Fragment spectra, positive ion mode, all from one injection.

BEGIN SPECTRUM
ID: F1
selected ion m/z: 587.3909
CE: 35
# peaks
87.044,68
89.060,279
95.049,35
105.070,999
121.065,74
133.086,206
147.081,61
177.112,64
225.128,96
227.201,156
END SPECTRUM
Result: Fragments with one fitting formula: 121.065 C8H9O+, 105.070 C8H9+, 89.060 C4H9O2+, 87.044 C4H7O2+. Ranked ion formulas (unconfirmed): C30H55N2O9+ (92% of fragment height). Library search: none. Eluted at 1.9 min.

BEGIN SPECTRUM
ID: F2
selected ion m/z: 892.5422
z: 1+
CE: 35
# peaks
105.070,999 (C8H9+)
121.065,108 (C8H9O+)
131.086,104 (C10H11+)
133.086,422
147.081,304 (C10H11O+)
177.112,145
225.128,515 (C16H17O+)
373.218,279 (C26H29O2+)
875.516,132 (C48H75O14+ (NH3 lost))
892.544,251 (precursor)
END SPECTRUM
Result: Best ion formula, uncertain: C48H78NO14+. (p = 0.59). Eluted at 1.9 min.
Possible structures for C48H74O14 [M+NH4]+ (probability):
0.23 CC(c1ccccc1)c1ccc(OCCOCCOCCOCCOCCOCCOCCOCCOCCOCCOCCOCCOCCO)c(C(C)c2ccccc2)c1
0.77 none of these

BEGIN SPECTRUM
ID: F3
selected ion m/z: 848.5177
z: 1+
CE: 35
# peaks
89.060,380
105.070,999 (C8H9+)
131.086,136 (C10H11+)
133.086,556
147.081,290 (C10H11O+)
177.112,257
225.128,680 (C16H17O+)
373.218,365 (C26H29O2+)
831.491,199 (C46H71O13+ (NH3 lost))
848.520,381 (precursor)
END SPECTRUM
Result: Best ion formula, uncertain: C46H74NO13+. (p = 0.56). Eluted at 1.9 min.

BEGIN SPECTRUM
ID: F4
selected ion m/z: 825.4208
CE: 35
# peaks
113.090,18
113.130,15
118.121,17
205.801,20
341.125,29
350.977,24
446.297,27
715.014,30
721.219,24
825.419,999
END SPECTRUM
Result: Best ion formula, uncertain: C44H66KO12+. Another ion of the same compound would help confirm this. Eluted at 1.9 min.

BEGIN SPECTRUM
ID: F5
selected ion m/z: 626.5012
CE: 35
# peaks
85.101,200 (C6H13+)
87.044,405 (C4H7O2+)
89.060,999
128.144,302
133.086,602
140.107,204
300.290,804 (C18H38NO2+)
330.294,194
608.485,225
626.504,279 (precursor)
END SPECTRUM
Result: Best ion formula, uncertain: C36H68NO7+. This scan alone may not settle the call. (p = 0.68). Eluted at 1.9 min.

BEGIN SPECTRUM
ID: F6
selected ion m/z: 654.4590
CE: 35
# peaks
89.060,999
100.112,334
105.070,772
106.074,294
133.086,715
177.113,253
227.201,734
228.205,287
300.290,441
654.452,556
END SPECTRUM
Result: Ranked ion formulas (unconfirmed): C36H64NO9+ (68% of fragment height). If C36H64NO9+: peaks explained: 300.290 C18H38NO2+, 227.201 C14H27O2+, 105.070 C8H9+. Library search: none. Eluted at 1.9 min.

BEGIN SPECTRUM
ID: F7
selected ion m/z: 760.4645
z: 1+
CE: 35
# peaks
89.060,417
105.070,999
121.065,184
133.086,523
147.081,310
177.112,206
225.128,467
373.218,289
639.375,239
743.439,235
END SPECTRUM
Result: Mass differences fit NH3 to 743.439. Fragments with one fitting formula: 121.065 C8H9O+, 105.070 C8H9+, 89.060 C4H9O2+. No formula scored well. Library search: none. Eluted at 1.9 min.

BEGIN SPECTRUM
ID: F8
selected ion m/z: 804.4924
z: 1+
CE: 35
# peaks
89.060,399
105.070,999 (C8H9+)
133.086,450
147.081,326 (C10H11O+)
177.112,195
225.128,512 (C16H17O+)
373.218,260 (C26H29O2+)
683.402,155 (C36H59O12+)
787.467,201
804.498,473 (precursor)
END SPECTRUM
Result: Ion C44H70NO12+, likely [M+NH4]+ of C44H66O12; structure open. (p = 0.86). Eluted at 1.9 min.

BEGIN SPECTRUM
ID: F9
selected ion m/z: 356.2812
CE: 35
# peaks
67.054,377 (C5H7+)
69.070,374 (C5H9+)
71.049,458 (C4H7O+)
74.060,999 (C3H8NO+)
85.065,372 (C5H9O+)
95.085,580 (C7H11+)
97.065,621 (C6H9O+)
153.127,883 (C10H17O+)
171.138,739 (C10H19O2+)
293.211,819 (C18H29O3+ (C2H9NO lost))
END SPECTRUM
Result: Best ion formula, uncertain: C20H38NO4+. This scan alone may not settle the call. (p = 0.85). Eluted at 2.0 min.

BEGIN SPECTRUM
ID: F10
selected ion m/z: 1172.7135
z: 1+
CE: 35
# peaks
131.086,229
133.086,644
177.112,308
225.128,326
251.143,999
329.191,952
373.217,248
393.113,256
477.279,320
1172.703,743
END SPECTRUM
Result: Fragments with one fitting formula: 131.086 C10H11+. No formula scored well. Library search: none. Eluted at 2.0 min.

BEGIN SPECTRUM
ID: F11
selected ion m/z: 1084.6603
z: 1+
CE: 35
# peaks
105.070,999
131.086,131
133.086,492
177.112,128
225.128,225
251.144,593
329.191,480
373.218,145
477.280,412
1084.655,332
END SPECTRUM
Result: Fragments with one fitting formula: 131.086 C10H11+, 105.070 C8H9+. No formula scored well. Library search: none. Eluted at 2.0 min.

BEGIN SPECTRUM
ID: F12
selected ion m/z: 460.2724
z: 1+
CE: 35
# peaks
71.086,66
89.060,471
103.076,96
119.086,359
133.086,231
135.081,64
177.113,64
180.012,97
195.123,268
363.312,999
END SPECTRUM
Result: Fragments with one fitting formula: 135.081 C9H11O+, 119.086 C9H11+, 103.076 C5H11O2+, 89.060 C4H9O2+, 71.086 C5H11+. Ranked ion formulas (unconfirmed): C23H42NO6S+ (93% of fragment height). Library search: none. The spectrum may be mixed. Eluted at 2.0 min.

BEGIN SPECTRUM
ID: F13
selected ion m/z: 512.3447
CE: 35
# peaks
71.086,168 (C5H11+)
85.101,123 (C6H13+)
89.060,999 (C4H9O2+)
133.086,853
177.112,269
227.201,253 (C14H27O2+)
257.248,80 (C16H33O2+)
283.175,82 (C12H27O7+)
327.202,807 (C14H31O8+)
495.391,368
END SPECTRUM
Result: Best ion formula, uncertain: C24H50NO10+. (p = 0.67). Eluted at 2.0 min.

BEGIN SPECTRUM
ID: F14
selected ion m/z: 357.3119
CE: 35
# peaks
67.054,942 (C5H7+)
79.054,627 (C6H7+)
81.070,999 (C6H9+)
93.070,802 (C7H9+)
95.049,698 (C6H7O+)
95.086,850 (C7H11+)
97.065,581 (C6H9O+)
119.086,969 (C9H11+)
121.101,578 (C9H13+)
240.233,962 (C15H30NO+)
END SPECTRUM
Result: A weak lead: FA 18:1 amide of glycine, C20H37NO3, [M+NH4]+. (p = 0.56) The spectrum may be mixed. Eluted at 2.0 min.

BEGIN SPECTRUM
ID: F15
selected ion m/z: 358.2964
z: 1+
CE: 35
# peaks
69.070,573 (C5H9+)
71.085,651 (C5H11+)
81.070,854 (C6H9+)
95.086,979 (C7H11+)
114.128,888 (C7H16N+)
186.222,861 (C12H28N+)
270.278,751 (C17H36NO+ (C3H4O3 lost))
277.218,999
284.295,966 (C18H38NO+ (C2H2O3 lost))
295.227,590 (C18H31O3+ (C2H9NO lost))
END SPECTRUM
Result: Best ion formula, uncertain: C20H40NO4+. (p = 0.70). Eluted at 2.0 min.

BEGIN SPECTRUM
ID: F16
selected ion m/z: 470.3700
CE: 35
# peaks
69.070,84 (C5H9+)
71.086,343 (C5H11+)
85.101,270 (C6H13+)
87.044,143 (C4H7O2+)
89.060,999 (C4H9O2+)
133.086,641
177.112,264
227.201,377 (C14H27O2+)
327.203,150 (C14H31O8+)
453.344,216 (C23H49O8+ (NH3 lost))
END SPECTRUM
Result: Tentatively CCCCCCCCCOCCOCCOCCOCCOCCOCCOCCO (C23H48O8, [M+NH4]+). Class: Organooxygen compounds. (p = 0.59) The spectrum may be mixed. Eluted at 2.0 min.
Possible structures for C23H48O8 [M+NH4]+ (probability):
0.59 CCCCCCCCCOCCOCCOCCOCCOCCOCCOCCO
0.41 none of these

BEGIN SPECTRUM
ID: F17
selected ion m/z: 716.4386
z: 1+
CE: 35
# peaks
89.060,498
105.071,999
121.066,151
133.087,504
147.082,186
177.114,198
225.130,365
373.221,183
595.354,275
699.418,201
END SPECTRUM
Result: Fragments with one fitting formula: 89.060 C4H9O2+. No formula scored well. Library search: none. Eluted at 2.0 min.

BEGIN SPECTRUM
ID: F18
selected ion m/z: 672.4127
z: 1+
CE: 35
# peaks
89.060,493
105.070,999 (C8H9+)
121.065,187 (C8H9O+)
133.086,437
147.081,202 (C10H11O+)
177.112,130
225.128,290 (C16H17O+)
269.154,108 (C18H21O2+)
551.323,293 (C30H47O9+)
655.386,149 (C38H55O9+ (NH3 lost))
END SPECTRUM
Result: Best ion formula, uncertain: C38H58NO9+. This scan alone may not settle the call. (p = 0.73). Eluted at 2.0 min.
Possible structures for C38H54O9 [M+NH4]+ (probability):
0.10 CC(OCCOCCOCCOCCOCCOCCOCCOCCOc1ccc(C(C)c2ccccc2)cc1)c1ccccc1 (in silico)
0.90 none of these

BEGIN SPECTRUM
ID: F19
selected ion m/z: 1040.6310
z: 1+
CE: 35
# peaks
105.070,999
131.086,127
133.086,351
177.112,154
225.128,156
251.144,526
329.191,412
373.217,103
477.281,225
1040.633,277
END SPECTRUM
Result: Fragments with one fitting formula: 131.086 C10H11+, 105.070 C8H9+. No formula scored well. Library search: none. Eluted at 2.0 min.

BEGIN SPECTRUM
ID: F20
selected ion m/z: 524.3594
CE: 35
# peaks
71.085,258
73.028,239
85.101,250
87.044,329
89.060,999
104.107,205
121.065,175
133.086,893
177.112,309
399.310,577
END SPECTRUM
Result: Ranked ion formulas (unconfirmed): C29H50NO7+ (81% of fragment height). If C29H50NO7+: peaks explained: 399.310 C23H43O5+, 121.065 C8H9O+, 104.107 C5H14NO+, 87.044 C4H7O2+, 85.101 C6H13+, 73.028 C3H5O2+, 71.085 C5H11+. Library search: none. The spectrum may be mixed. Eluted at 2.0 min.

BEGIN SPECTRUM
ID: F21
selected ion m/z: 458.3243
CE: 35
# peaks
71.086,796 (C5H11+)
85.101,680 (C6H13+)
87.044,308 (C4H7O2+)
89.060,999
95.086,234 (C7H11+)
121.065,527 (C8H9O+)
133.086,535
165.091,304 (C10H13O2+)
177.112,261
352.720,202
END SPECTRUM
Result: Best ion formula, uncertain: C26H45NNaO4+. Another ion of the same compound would help confirm this. (p = 0.68) The spectrum may be mixed. Eluted at 2.0 min.

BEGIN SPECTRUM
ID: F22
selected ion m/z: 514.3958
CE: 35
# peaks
71.086,263 (C5H11+)
73.028,61 (C3H5O2+)
85.101,227 (C6H13+)
87.044,87 (C4H7O2+)
89.060,999 (C4H9O2+)
133.086,680
177.112,217
200.238,76 (C13H30N+)
371.229,127 (C16H35O9+)
497.370,254 (C25H53O9+ (NH3 lost))
END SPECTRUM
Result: Tentatively CCCCCCCCCOCCOCCOCCOCCOCCOCCOCCOCCO or a related isomer (C25H52O9, [M+NH4]+). Class: Organooxygen compounds. (p = 0.52) The spectrum may be mixed. Eluted at 2.0 min.
Possible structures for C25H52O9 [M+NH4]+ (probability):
0.27 CCCCCCCCCOCCOCCOCCOCCOCCOCCOCCOCCO
0.03 CC(C)CCCCCCOCCOCCOCCOCCOCCOCCOCCOCCO (in silico)
0.70 none of these

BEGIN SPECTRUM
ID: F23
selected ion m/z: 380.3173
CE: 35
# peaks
71.085,154 (C5H11+)
85.101,97 (C6H13+)
89.060,672
100.076,179 (C5H10NO+)
133.086,348
195.123,999
362.270,115
362.307,211 (C23H40NO2+ (H2O lost))
363.312,187 (C23H41NO2+•)
380.318,504 (precursor)
END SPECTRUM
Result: Ion C23H42NO3+, likely [M+H]+ of C23H41NO3; structure open. This scan alone may not settle the call. (p = 0.80). Eluted at 2.0 min.

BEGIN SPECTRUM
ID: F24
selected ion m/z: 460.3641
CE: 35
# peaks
78.978,78
89.060,402
133.086,174
156.162,76
180.012,300
195.123,137 (C8H19O5+)
230.248,999 (C14H32NO+)
231.252,984
319.196,81
363.311,457 (C20H43O5+ (C5H7NO lost))
END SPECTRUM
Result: Best ion formula, uncertain: C25H50NO6+. (p = 0.58). Eluted at 2.0 min.

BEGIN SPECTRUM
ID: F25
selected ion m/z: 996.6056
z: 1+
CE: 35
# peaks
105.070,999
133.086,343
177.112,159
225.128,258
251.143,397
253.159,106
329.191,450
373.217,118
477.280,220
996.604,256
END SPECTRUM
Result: Fragments with one fitting formula: 105.070 C8H9+. No formula scored well. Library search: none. Eluted at 2.0 min.

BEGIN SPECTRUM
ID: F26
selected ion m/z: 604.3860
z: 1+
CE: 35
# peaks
87.044,253 (C4H7O2+)
89.060,43
121.065,129 (C8H9O+)
161.097,30
163.076,146 (C10H11O2+)
177.128,999 (C12H17O+ (piece *Cc1cc(C)c(O)c(C(C)(C)C)c1))
207.102,489 (C12H15O3+)
219.138,107 (C14H19O2+ (piece *C(=O)CCc1cc(C)c(O)c(C(C)(C)C)c1))
263.165,718 (C16H23O3+ (piece *CCOC(=O)CCc1cc(C)c(O)c(C(C)(C)C)c1))
475.233,74 (C26H35O8+)
END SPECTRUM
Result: Likely Cc1cc(CCC(=O)OCCOCCOCCOC(=O)CCc2cc(C)c(O)c(C(C)(C)C)c2)cc(C(C)(C)C)c1O (C34H50O8, [M+NH4]+). Class: Benzene and substituted derivatives. (p = 0.84). Eluted at 2.0 min.
Possible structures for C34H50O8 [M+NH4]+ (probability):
0.84 Cc1cc(CCC(=O)OCCOCCOCCOC(=O)CCc2cc(C)c(O)c(C(C)(C)C)c2)cc(C(C)(C)C)c1O
0.16 none of these

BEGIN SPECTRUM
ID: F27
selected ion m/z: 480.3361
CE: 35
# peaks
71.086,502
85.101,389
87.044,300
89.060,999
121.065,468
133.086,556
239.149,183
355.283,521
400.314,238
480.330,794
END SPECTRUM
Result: Fragments with one fitting formula: 121.065 C8H9O+, 89.060 C4H9O2+, 87.044 C4H7O2+, 85.101 C6H13+, 71.086 C5H11+. Ranked ion formulas (unconfirmed): C24H50NO6S+ (81% of fragment height). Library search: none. Eluted at 2.0 min.

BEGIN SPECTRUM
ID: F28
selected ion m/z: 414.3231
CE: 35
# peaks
67.993,193
88.112,197 (C5H14N+)
89.060,218
93.070,294 (C7H9+)
162.186,197
165.092,186 (C10H13O2+)
271.154,216 (C14H23O5+)
277.217,924
351.254,999 (C21H35O4+ (C2H9NO lost))
414.324,291 (precursor)
END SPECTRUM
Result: Best ion formula, uncertain: C23H44NO5+. This scan alone may not settle the call. (p = 0.83). Eluted at 2.0 min.

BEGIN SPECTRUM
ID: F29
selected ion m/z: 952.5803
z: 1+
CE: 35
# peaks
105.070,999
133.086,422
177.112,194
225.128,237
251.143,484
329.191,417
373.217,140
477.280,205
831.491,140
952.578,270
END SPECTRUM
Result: Fragments with one fitting formula: 105.070 C8H9+. No formula scored well. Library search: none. Eluted at 2.1 min.

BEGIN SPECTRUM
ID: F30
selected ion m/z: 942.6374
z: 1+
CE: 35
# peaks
131.070,128 (C6H11O3+)
133.086,470
177.112,159
247.206,221 (C17H27O+)
291.232,336 (C19H31O2+)
649.923,111
811.330,135
870.660,112
925.613,206 (C47H89O17+ (NH3 lost))
942.632,999 (precursor)
END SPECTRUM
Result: Ion C47H92NO17+, likely [M+NH4]+ of C47H88O17; structure open. This scan alone may not settle the call. (p = 0.74). Eluted at 2.1 min.
Possible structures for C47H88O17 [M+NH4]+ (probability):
0.14 CCCCCCCCCc1ccc(OCCOCCOCCOCCOCCOCCOCCOCCOCCOCCOCCOCCOCCOCCOCCOCCO)cc1
0.03 CCCCCC(C)(CC)c1ccc(OCCOCCOCCOCCOCCOCCOCCOCCOCCOCCOCCOCCOCCOCCOCCOCCO)cc1
0.03 CCCCCCC(C)(C)c1ccc(OCCOCCOCCOCCOCCOCCOCCOCCOCCOCCOCCOCCOCCOCCOCCOCCO)cc1
0.80 none of these

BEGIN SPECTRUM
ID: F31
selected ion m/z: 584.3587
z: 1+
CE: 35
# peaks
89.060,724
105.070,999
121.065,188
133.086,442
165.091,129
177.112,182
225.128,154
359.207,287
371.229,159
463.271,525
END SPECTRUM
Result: Ranked ion formulas (unconfirmed): C34H50NO7+ (89% of fragment height). If C34H50NO7+: fragments: 359.207 C18H31O7+, 225.128 C16H17O+, 165.091 C10H13O2+, 121.065 C8H9O+, 105.070 C8H9+. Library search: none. The spectrum may be mixed. Eluted at 2.1 min.

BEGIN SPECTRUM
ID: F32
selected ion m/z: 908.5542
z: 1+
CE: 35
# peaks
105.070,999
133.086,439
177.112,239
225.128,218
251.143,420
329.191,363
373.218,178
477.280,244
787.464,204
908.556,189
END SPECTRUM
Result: Fragments with one fitting formula: 105.070 C8H9+. No formula scored well. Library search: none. Eluted at 2.1 min.

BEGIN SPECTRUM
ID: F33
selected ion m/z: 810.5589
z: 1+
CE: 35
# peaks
87.044,252 (C4H7O2+)
89.060,571 (C4H9O2+)
121.065,173 (C8H9O+)
131.070,138 (C6H11O3+)
133.086,716
177.112,317
247.206,507 (C17H27O+)
291.232,666 (C19H31O2+)
793.531,400 (C41H77O14+ (NH3 lost))
810.557,999 (precursor)
END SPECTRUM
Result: Best ion formula, uncertain: C41H80NO14+. This scan alone may not settle the call. (p = 0.70). Eluted at 2.1 min.
Possible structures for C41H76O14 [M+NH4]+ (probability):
0.31 CCCCCCCCCc1ccc(OCCOCCOCCOCCOCCOCCOCCOCCOCCOCCOCCOCCOCCO)cc1
0.69 none of these

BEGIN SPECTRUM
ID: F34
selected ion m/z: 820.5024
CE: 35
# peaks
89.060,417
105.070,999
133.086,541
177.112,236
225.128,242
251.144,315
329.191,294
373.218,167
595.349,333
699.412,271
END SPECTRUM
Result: Fragments with one fitting formula: 105.070 C8H9+, 89.060 C4H9O2+. No formula scored well. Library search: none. Eluted at 2.1 min.

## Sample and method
Instrument: Obitrap ID-X Tribrid
Run type: pooled QC
Method: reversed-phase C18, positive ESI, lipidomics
Sample metadata: material: Bone
Data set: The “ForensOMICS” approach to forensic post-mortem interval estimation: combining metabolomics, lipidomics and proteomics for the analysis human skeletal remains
